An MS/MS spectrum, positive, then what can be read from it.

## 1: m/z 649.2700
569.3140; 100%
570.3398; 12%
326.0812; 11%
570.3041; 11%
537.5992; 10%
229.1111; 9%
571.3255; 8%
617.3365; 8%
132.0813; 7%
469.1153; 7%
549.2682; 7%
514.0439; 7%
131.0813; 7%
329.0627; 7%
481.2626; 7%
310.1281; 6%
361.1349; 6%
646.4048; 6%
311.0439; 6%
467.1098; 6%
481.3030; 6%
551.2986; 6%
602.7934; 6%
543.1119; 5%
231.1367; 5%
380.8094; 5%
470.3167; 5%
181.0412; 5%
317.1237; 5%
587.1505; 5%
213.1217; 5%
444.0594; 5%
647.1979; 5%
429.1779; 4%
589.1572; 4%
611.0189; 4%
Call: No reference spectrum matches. No confident formula. Precursor loses SO3 to 569.3140. Small ions: 132.0813 C9H10N+, 131.0813 C5H11N2O2+. Retention 162 s.

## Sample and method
Organism: Homo sapiens
Instrument: maXis impact HD
Sample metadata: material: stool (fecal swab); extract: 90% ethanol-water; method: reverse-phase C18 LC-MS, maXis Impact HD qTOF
Project: American Gut Phase 1 - Metabolomics
Keywords: human, stool, fecal, metabolome
